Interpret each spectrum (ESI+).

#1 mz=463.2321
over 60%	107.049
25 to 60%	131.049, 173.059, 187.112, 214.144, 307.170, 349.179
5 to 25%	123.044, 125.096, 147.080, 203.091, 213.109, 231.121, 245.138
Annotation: Ion formula probably C25H35O8+. RT = 4.1 min.
Possible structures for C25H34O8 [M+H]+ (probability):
- 48% OCC1OC(OC(CCCCc2ccc(O)cc2)CCc2ccc(O)cc2)C(O)C(O)C1O
- 52% something else
Peaks:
- m/z 107.049 C7H7O+
- m/z 123.044 C7H7O2+
- m/z 125.096 C8H13O+
- m/z 131.049 C9H7O+
- m/z 147.080 C10H11O+
- m/z 173.059 C11H9O2+
- m/z 187.112 C13H15O+
- m/z 203.091 C9H15O5+
- m/z 231.121 C11H19O5+
- m/z 245.138 C12H21O5+
- m/z 349.179 C23H25O3+ (C2H10O5 lost)

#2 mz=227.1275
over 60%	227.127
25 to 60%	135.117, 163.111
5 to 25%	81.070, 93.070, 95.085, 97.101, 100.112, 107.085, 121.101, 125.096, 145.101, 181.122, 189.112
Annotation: C12H19O4+; most likely C12H18O4 as [M+H]+. No structure assigned. RT = 4.1 min.
Peaks:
- m/z 81.070 C6H9+ (C6H10O4 lost)
- m/z 93.070 C7H9+ (C5H10O4 lost)
- m/z 95.085 C7H11+ (C5H8O4 lost)
- m/z 97.101 C7H13+ (C5H6O4 lost)
- m/z 107.085 C8H11+ (C4H8O4 lost)
- m/z 121.101 C9H13+ (C3H6O4 lost)
- m/z 125.096 C8H13O+ (C4H6O3 lost)
- m/z 135.117 C10H15+ (C2H4O4 lost)
- m/z 145.101 C11H13+ (CH6O4 lost)
- m/z 163.111 C11H15O+ (CH2O2 + H2O lost)
- m/z 181.122 C11H17O2+ (CH2O2 lost)
- m/z 189.112 C9H17O4+ (C3H2 lost)
- m/z 227.127 C12H19O4+ (precursor)

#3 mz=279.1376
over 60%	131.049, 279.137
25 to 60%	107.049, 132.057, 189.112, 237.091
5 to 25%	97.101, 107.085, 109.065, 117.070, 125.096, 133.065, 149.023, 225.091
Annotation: Ion formula probably C19H19O2+. RT = 4.1 min.
Peaks:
- m/z 97.101 C7H13+ (C12H6O2 lost)
- m/z 107.049 C7H7O+ (C12H12O lost)
- m/z 107.085 C8H11+ (C11H8O2 lost)
- m/z 109.065 C7H9O+ (C12H10O lost)
- m/z 117.070 C9H9+ (C10H10O2 lost)
- m/z 125.096 C8H13O+ (C11H6O lost)
- m/z 131.049 C9H7O+ (C10H12O lost)
- m/z 132.057 C9H8O+•
- m/z 133.065 C9H9O+ (C10H10O lost)
- m/z 225.091 C15H13O2+ (C4H6 lost)
- m/z 237.091 C16H13O2+ (C3H6 lost)
- m/z 279.137 C19H19O2+ (precursor)

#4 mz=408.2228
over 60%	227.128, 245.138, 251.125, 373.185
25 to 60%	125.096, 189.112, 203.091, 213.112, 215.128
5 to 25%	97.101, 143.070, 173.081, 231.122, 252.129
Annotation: Ion formula probably C18H34NO9+. RT = 4.1 min.
Peaks:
- m/z 97.101 C7H13+
- m/z 125.096 C8H13O+
- m/z 143.070 C7H11O3+
- m/z 173.081 C8H13O4+
- m/z 189.112 C9H17O4+
- m/z 203.091 C9H15O5+
- m/z 213.112 C11H17O4+ (C7H17NO5 lost)
- m/z 215.128 C11H19O4+ (C7H15NO5 lost)
- m/z 227.128 C12H19O4+ (C6H15NO5 lost)
- m/z 231.122 C11H19O5+ (C7H15NO4 lost)
- m/z 245.138 C12H21O5+ (C6H13NO4 lost)
- m/z 373.185 C18H29O8+ (H2O + NH3 lost)

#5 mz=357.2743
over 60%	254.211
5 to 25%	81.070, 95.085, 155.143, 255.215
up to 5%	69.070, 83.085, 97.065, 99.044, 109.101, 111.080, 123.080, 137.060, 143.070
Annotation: Ion formula probably C19H37N2O4+. RT = 4.1 min.
Possible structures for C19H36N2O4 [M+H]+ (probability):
- 11% CCCCCCCC(=O)CCCC(=O)NCCC[N+](C)(C)CC(=O)[O-] (in silico)
- 89% something else
Peaks:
- m/z 81.070 C6H9+
- m/z 83.085 C6H11+
- m/z 95.085 C7H11+
- m/z 97.065 C6H9O+
- m/z 143.070 C7H11O3+
- m/z 155.143 C10H19O+
- m/z 254.211 C15H28NO2+ (C4H9NO2 lost)

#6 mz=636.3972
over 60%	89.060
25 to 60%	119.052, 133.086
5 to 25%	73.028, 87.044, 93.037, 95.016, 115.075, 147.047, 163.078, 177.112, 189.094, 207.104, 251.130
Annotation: Small ions: 133.086 C6H13O3+, 115.075 C6H11O2+, 89.060 C4H9O2+, 87.044 C4H7O2+, 73.028 C3H5O2+. Often a marker: 133.086 (polyethylene glycol unit), 89.060 (polyethylene glycol unit); isomers are possible. RT = 4.1 min

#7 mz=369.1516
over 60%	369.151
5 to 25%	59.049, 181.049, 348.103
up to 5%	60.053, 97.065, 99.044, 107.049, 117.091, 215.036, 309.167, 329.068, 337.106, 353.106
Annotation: C16H26NaO8+; most likely C16H26O8 as [M+Na]+. No structure assigned. This ion alone may not settle the call. RT = 4.2 min.
Peaks:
- m/z 59.049 C3H7O+
- m/z 97.065 C6H9O+
- m/z 99.044 C5H7O2+
- m/z 107.049 C7H7O+
- m/z 117.091 C6H13O2+
- m/z 181.049 C9H9O4+ (C7H17NaO4 lost)
- m/z 369.151 C16H26NaO8+ (precursor)

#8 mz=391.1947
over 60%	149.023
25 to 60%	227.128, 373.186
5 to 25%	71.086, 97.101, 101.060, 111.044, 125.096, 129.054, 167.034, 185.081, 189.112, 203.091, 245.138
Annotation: Losses from the precursor: C6H10O4 to 245.138. Small ions: 129.054 C6H9O3+, 125.096 C8H13O+, 111.044 C6H7O2+, 101.060 C5H9O2+, 97.101 C7H13+, 71.086 C5H11+. RT = 4.2 min

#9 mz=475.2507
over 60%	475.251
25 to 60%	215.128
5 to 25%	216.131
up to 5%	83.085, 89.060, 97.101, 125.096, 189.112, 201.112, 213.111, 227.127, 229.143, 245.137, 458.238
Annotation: C21H40NaO10+; most likely C21H40O10 as [M+Na]+. No structure assigned. This ion alone may not settle the call. RT = 4.2 min.
Peaks:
- m/z 83.085 C6H11+
- m/z 89.060 C4H9O2+
- m/z 97.101 C7H13+
- m/z 125.096 C8H13O+
- m/z 189.112 C9H17O4+
- m/z 201.112 C10H17O4+
- m/z 213.111 C11H17O4+
- m/z 215.128 C11H19O4+
- m/z 227.127 C12H19O4+
- m/z 229.143 C12H21O4+
- m/z 245.137 C12H21O5+
- m/z 475.251 C21H40NaO10+ (precursor)

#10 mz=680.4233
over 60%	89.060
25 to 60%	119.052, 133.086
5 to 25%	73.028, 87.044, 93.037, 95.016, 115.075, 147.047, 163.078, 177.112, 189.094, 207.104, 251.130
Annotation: Small ions: 133.086 C6H13O3+, 115.075 C6H11O2+, 89.060 C4H9O2+, 87.044 C4H7O2+, 73.028 C3H5O2+. Often a marker: 133.086 (polyethylene glycol unit), 89.060 (polyethylene glycol unit); isomers are possible. RT = 4.2 min

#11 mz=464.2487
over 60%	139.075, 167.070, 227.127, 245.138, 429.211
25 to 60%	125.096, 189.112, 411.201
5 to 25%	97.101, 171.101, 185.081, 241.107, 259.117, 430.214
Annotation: Ion formula probably C21H38NO10+. RT = 4.2 min.
Peaks:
- m/z 97.101 C7H13+
- m/z 125.096 C8H13O+
- m/z 139.075 C8H11O2+
- m/z 167.070 C9H11O3+
- m/z 171.101 C9H15O3+
- m/z 185.081 C9H13O4+
- m/z 189.112 C9H17O4+
- m/z 227.127 C12H19O4+
- m/z 241.107 C12H17O5+
- m/z 245.138 C12H21O5+
- m/z 259.117 C12H19O6+
- m/z 411.201 C21H31O8+ (2 H2O + NH3 lost)
- m/z 429.211 C21H33O9+ (H2O + NH3 lost)

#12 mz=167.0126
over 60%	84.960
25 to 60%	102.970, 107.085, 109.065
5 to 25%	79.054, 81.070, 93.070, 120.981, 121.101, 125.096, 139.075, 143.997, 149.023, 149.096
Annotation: Probably not a sample metabolite as such: calcium adduct ion, CaC5H7N2O2+. RT = 4.2 min

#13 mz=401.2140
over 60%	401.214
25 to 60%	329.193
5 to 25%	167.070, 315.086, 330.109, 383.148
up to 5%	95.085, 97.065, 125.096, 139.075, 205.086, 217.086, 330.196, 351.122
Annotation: Ion formula probably C16H29N6O6+. This spectrum alone may not be enough to confirm it. RT = 4.2 min.
Peaks:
- m/z 95.085 C7H11+
- m/z 97.065 C6H9O+
- m/z 125.096 C8H13O+
- m/z 139.075 C8H11O2+
- m/z 167.070 C9H11O3+
- m/z 205.086 C12H13O3+ (C4H16N6O3 lost)
- m/z 329.193 C13H25N6O4+ (C3H4O2 lost)
- m/z 401.214 C16H29N6O6+ (precursor)

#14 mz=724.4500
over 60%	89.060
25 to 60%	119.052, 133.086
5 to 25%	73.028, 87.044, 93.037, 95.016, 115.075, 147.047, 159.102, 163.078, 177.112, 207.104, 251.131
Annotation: Small ions: 159.102 C8H15O3+, 133.086 C6H13O3+, 115.075 C6H11O2+, 89.060 C4H9O2+, 87.044 C4H7O2+, 73.028 C3H5O2+. Often a marker: 133.086 (polyethylene glycol unit), 89.060 (polyethylene glycol unit); isomers are possible. RT = 4.2 min

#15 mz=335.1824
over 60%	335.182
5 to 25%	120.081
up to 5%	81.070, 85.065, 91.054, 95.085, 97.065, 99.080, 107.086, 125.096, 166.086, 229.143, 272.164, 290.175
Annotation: Small ions: 125.096 C8H13O+, 120.081 C8H10N+, 107.086 C8H11+, 99.080 C6H11O+, 97.065 C6H9O+, 95.085 C7H11+, 91.054 C7H7+, 85.065 C5H9O+, 81.070 C6H9+. Often a marker: 120.081 (phenylalanine immonium), 91.054 (benzyl or tropylium); isomers are possible. RT = 4.2 min

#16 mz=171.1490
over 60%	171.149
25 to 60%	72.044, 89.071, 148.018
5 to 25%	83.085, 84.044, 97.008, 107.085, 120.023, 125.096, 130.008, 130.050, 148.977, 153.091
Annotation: C9H19N2O+; most likely C9H18N2O as [M+H]+. No structure assigned. RT = 4.3 min.
Possible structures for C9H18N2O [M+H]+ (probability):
- 14% 3-Cyclohexyl-1,1-dimethylurea, CN(C)C(=O)NC1CCCCC1
- 86% something else
Peaks:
- m/z 72.044 C3H6NO+ (C6H13N lost)
- m/z 83.085 C6H11+ (C3H8N2O lost)
- m/z 84.044 C4H6NO+ (C5H13N lost)
- m/z 89.071 C3H9N2O+ (C6H10 lost)
- m/z 107.085 C8H11+ (CH8N2O lost)
- m/z 125.096 C8H13O+ (CH6N2 lost)
- m/z 171.149 C9H19N2O+ (precursor)

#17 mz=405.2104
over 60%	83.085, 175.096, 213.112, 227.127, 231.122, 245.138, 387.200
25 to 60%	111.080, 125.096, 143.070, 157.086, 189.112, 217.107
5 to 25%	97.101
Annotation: Ion formula probably C19H33O9+. RT = 4.3 min.
Peaks:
- m/z 83.085 C6H11+
- m/z 97.101 C7H13+
- m/z 111.080 C7H11O+
- m/z 125.096 C8H13O+
- m/z 143.070 C7H11O3+
- m/z 157.086 C8H13O3+
- m/z 175.096 C8H15O4+
- m/z 189.112 C9H17O4+
- m/z 213.112 C11H17O4+ (C8H16O5 lost)
- m/z 217.107 C10H17O5+ (C9H16O4 lost)
- m/z 227.127 C12H19O4+ (C7H14O5 lost)
- m/z 231.122 C11H19O5+ (C8H14O4 lost)
- m/z 245.138 C12H21O5+ (C7H12O4 lost)
- m/z 387.200 C19H31O8+ (H2O lost)

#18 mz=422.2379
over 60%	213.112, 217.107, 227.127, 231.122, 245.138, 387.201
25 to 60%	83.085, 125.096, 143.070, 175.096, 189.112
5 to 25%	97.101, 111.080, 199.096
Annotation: Ion formula probably C19H36NO9+. RT = 4.3 min.
Peaks:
- m/z 83.085 C6H11+
- m/z 97.101 C7H13+
- m/z 111.080 C7H11O+
- m/z 125.096 C8H13O+
- m/z 143.070 C7H11O3+
- m/z 175.096 C8H15O4+
- m/z 189.112 C9H17O4+
- m/z 199.096 C10H15O4+
- m/z 213.112 C11H17O4+
- m/z 217.107 C10H17O5+
- m/z 227.127 C12H19O4+ (C7H17NO5 lost)
- m/z 231.122 C11H19O5+ (C8H17NO4 lost)
- m/z 245.138 C12H21O5+ (C7H15NO4 lost)
- m/z 387.201 C19H31O8+ (H2O + NH3 lost)

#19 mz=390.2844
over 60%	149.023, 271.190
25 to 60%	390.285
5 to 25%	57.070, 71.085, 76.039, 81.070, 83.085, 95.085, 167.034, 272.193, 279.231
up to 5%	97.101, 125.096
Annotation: Ion formula probably C20H40NO6+. A better scan would help confirm this. RT = 4.3 min.
Peaks:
- m/z 57.070 C4H9+
- m/z 71.085 C5H11+
- m/z 76.039 C2H6NO2+
- m/z 81.070 C6H9+
- m/z 83.085 C6H11+
- m/z 95.085 C7H11+
- m/z 97.101 C7H13+
- m/z 125.096 C8H13O+
- m/z 149.023 C8H5O3+
- m/z 167.034 C8H7O4+
- m/z 271.190 C15H27O4+ (C5H13NO2 lost)
- m/z 279.231 C18H31O2+ (C2H9NO4 lost)
- m/z 390.285 C20H40NO6+ (precursor)

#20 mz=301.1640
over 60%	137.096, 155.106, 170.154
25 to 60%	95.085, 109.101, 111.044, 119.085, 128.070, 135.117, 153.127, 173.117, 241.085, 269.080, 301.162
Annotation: Ion formula probably C15H25O6+. RT = 4.3 min.
Possible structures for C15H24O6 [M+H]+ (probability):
- 10% CC(CCCCC=CC(=O)O)OC1OC(C)C(O)C=C1O
- 3% CCOC(=O)C1(C(=O)C(C)OC(=O)C(C)O)CCCCC1
- 87% something else
Peaks:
- m/z 95.085 C7H11+
- m/z 109.101 C8H13+ (C7H12O6 lost)
- m/z 111.044 C6H7O2+ (C9H18O4 lost)
- m/z 119.085 C9H11+ (C6H14O6 lost)
- m/z 135.117 C10H15+ (C5H10O6 lost)
- m/z 137.096 C9H13O+ (C6H12O5 lost)
- m/z 153.127 C10H17O+ (C5H8O5 lost)
- m/z 155.106 C9H15O2+ (C6H10O4 lost)
- m/z 173.117 C9H17O3+ (C6H8O3 lost)
- m/z 301.162 C15H25O6+ (precursor)

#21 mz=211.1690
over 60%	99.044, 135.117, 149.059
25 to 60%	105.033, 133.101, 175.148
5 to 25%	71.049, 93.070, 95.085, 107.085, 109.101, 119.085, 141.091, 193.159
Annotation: C13H23O2+; most likely C13H22O2 as [M+H]+. No structure assigned. RT = 4.3 min.
Peaks:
- m/z 71.049 C4H7O+ (C9H16O lost)
- m/z 93.070 C7H9+ (C6H14O2 lost)
- m/z 95.085 C7H11+ (C6H12O2 lost)
- m/z 99.044 C5H7O2+ (C8H16 lost)
- m/z 107.085 C8H11+ (C5H12O2 lost)
- m/z 109.101 C8H13+ (C5H10O2 lost)
- m/z 133.101 C10H13+ (C3H10O2 lost)
- m/z 135.117 C10H15+ (C3H8O2 lost)
- m/z 141.091 C8H13O2+ (C5H10 lost)
- m/z 175.148 C13H19+ (2 H2O lost)
- m/z 193.159 C13H21O+ (H2O lost)

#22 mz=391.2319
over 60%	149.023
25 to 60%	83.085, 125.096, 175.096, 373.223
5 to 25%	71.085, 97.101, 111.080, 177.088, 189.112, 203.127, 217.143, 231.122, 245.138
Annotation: Ion formula probably C19H35O8+. RT = 4.4 min.
Peaks:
- m/z 71.085 C5H11+
- m/z 83.085 C6H11+
- m/z 97.101 C7H13+
- m/z 111.080 C7H11O+
- m/z 125.096 C8H13O+
- m/z 149.023 C8H5O3+
- m/z 175.096 C8H15O4+
- m/z 189.112 C9H17O4+
- m/z 203.127 C10H19O4+ (C9H16O4 lost)
- m/z 217.143 C11H21O4+ (C8H14O4 lost)
- m/z 231.122 C11H19O5+ (C8H16O3 lost)
- m/z 245.138 C12H21O5+ (C7H14O3 lost)
- m/z 373.223 C19H33O7+ (H2O lost)

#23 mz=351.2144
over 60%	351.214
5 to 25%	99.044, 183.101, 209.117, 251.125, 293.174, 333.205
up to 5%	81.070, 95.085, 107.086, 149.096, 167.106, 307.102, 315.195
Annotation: Losses from the precursor: H2O to 333.205. Small ions: 149.096 C10H13O+, 107.086 C8H11+, 99.044 C5H7O2+, 95.085 C7H11+, 81.070 C6H9+. RT = 4.4 min

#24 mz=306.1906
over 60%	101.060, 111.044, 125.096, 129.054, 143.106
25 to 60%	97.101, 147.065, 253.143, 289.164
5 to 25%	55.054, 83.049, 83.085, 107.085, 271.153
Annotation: [M+NH4]+ of C14H24O6; a weak lead is Mono(2-ethyl-5-carboxypentyl) adipate, CCC(CCCC(=O)O)COC(=O)CCCCC(=O)O or something close to it. RT = 4.4 min.
Possible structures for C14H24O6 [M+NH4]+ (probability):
- 11% Mono(2-ethyl-5-carboxypentyl) adipate, CCC(CCCC(=O)O)COC(=O)CCCCC(=O)O
- 4% 2-hydroxy-2-(4-hydroxyheptyl)-1,3-dioxonane-4,9-dione, CCCC(O)CCCC1(O)OC(=O)CCCCC(=O)O1
- 85% something else
Peaks:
- m/z 55.054 C4H7+
- m/z 83.049 C5H7O+
- m/z 83.085 C6H11+
- m/z 97.101 C7H13+
- m/z 101.060 C5H9O2+
- m/z 107.085 C8H11+ (C6H17NO6 lost)
- m/z 111.044 C6H7O2+ (C8H21NO4 lost)
- m/z 125.096 C8H13O+ (C6H15NO5 lost)
- m/z 129.054 C6H9O3+ (C8H19NO3 lost)
- m/z 143.106 C8H15O2+ (C6H13NO4 lost)
- m/z 147.065 C6H11O4+ (C8H17NO2 lost)
- m/z 253.143 C14H21O4+ (2 H2O + NH3 lost)
- m/z 271.153 C14H23O5+ (H2O + NH3 lost)
- m/z 289.164 C14H25O6+ (NH3 lost)

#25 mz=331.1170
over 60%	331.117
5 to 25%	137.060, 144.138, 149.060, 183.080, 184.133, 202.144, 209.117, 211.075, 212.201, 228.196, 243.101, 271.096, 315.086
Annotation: Ion formula probably C18H19O6+. RT = 4.4 min.
Possible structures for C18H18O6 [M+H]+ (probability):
- 10% COc1c2c(c(C=O)c3c(COC(C)=O)coc13)C(C)C(O)C=C2
- 90% something else
Peaks:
- m/z 137.060 C8H9O2+ (C10H10O4 lost)
- m/z 149.060 C9H9O2+ (C9H10O4 lost)
- m/z 183.080 C13H11O+ (C5H8O5 lost)
- m/z 211.075 C14H11O2+ (C4H8O4 lost)
- m/z 243.101 C15H15O3+ (C3H4O3 lost)
- m/z 271.096 C16H15O4+ (C2H4O2 lost)
- m/z 315.086 C17H15O6+ (CH4 lost)
- m/z 331.117 C18H19O6+ (precursor)

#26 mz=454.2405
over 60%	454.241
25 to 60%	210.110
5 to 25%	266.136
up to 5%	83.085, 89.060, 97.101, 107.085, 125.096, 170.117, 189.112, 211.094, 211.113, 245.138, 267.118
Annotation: Small ions: 125.096 C8H13O+, 97.101 C7H13+. Ranked ion formulas (unconfirmed): C21H37NNaO8+ (score 0.32, explains 91%). RT = 4.4 min

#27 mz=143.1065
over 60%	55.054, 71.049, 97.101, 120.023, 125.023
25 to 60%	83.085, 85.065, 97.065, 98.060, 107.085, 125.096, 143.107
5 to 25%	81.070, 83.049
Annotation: Losses from the precursor: H2O to 125.096, 2 H2O to 107.085, CH2O2 to 97.101, C2H4O2 to 83.085. Small ions: 125.096 C8H13O+, 98.060 C5H8NO+, 97.101 C7H13+, 97.065 C6H9O+, 85.065 C5H9O+, 83.085 C6H11+, 83.049 C5H7O+, 81.070 C6H9+, 71.049 C4H7O+, 55.054 C4H7+. RT = 4.4 min

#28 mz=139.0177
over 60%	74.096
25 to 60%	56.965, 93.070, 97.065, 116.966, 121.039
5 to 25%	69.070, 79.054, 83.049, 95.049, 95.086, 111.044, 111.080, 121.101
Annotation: No annotation. RT = 4.4 min

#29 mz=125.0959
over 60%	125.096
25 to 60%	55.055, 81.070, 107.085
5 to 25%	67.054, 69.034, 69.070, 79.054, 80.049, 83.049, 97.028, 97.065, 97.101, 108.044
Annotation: C8H13O+; most likely C8H12O as [M+H]+. No structure assigned. RT = 4.4 min.
Peaks:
- m/z 55.055 C4H7+ (C4H6O lost)
- m/z 67.054 C5H7+ (C3H6O lost)
- m/z 69.034 C4H5O+ (C4H8 lost)
- m/z 69.070 C5H9+ (C3H4O lost)
- m/z 79.054 C6H7+ (C2H6O lost)
- m/z 81.070 C6H9+ (C2H4O lost)
- m/z 83.049 C5H7O+ (C3H6 lost)
- m/z 97.065 C6H9O+ (C2H4 lost)
- m/z 97.101 C7H13+ (CO lost)
- m/z 107.085 C8H11+ (H2O lost)
- m/z 125.096 C8H13O+ (precursor)

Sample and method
Source given for the study: built environment
MS platform: Q Exactive
Preparation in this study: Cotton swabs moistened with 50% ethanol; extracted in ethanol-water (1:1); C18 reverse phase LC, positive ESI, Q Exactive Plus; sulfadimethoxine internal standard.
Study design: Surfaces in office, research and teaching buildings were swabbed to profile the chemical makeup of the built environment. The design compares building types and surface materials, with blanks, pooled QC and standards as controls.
This injection: method: C18 positive ESI Q Exactive Plus; setting: research building; surface location: stair_handrail; extract: 50% ethanol; material: metal surface swab
Dataset: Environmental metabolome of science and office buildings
Keywords: built environment
